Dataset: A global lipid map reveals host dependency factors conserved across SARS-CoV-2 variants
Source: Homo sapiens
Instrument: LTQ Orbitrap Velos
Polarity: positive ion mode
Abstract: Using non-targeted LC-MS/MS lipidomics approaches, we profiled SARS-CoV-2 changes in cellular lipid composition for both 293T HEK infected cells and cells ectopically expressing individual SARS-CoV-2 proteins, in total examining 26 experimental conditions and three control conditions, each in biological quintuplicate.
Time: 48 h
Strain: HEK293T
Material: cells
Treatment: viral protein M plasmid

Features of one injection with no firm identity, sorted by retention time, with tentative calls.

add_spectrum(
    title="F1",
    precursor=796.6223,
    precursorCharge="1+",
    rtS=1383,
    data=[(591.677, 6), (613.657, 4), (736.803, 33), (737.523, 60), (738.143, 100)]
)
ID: Tentative composition C44H88NNaO7P+. A better scan would help confirm this. Some main peaks are unassigned, so the spectrum may be mixed.

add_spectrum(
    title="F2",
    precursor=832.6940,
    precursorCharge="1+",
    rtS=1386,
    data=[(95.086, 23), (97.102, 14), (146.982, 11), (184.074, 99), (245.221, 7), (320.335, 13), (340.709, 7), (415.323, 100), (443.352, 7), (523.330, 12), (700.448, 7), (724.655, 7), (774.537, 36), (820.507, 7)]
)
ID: By mass alone: 97.102 C7H13+, 95.086 C7H11+. No confident formula. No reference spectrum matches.

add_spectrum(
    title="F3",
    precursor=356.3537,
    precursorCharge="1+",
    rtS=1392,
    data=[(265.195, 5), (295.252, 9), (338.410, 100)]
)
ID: Tentative composition C22H46NO2+. Some main peaks are unassigned, so the spectrum may be mixed.

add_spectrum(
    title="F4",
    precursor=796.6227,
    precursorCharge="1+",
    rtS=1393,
    data=[(146.983, 65, "C2H5NaO4P+"), (591.574, 52, "C39H75O3+"), (613.556, 24, "C39H74NaO3+"), (737.550, 100, "C41H79NaO7P+ (C3H9N lost)"), (796.612, 13)]
)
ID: Tentative composition C44H88NNaO7P+. Class: Glycerophospholipids.

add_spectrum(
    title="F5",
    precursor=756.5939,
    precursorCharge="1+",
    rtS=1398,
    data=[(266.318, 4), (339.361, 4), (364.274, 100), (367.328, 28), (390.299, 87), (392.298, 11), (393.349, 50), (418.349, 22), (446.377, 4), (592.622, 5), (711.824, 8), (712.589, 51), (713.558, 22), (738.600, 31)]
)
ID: Composition C43H83NO7P+; not identified further. A better scan would help confirm this.

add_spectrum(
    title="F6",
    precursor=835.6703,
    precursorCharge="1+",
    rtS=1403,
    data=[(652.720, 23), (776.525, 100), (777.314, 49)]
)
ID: Composition C47H93N2NaO6P+; not identified further. A better scan would help confirm this. Some main peaks are unassigned, so the spectrum may be mixed.

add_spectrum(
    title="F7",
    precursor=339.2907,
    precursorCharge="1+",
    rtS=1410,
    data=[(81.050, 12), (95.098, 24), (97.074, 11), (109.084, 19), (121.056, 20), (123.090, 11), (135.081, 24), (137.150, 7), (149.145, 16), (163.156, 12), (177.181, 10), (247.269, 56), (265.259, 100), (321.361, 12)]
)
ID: Tentative composition C21H39O3+. A better scan would help confirm this. Some main peaks are unassigned, so the spectrum may be mixed.

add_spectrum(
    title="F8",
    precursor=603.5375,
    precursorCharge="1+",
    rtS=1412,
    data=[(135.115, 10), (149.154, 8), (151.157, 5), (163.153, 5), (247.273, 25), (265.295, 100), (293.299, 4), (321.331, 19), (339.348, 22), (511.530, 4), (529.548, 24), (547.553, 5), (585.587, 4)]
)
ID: Tentative composition C39H71O4+. Some main peaks are unassigned, so the spectrum may be mixed.
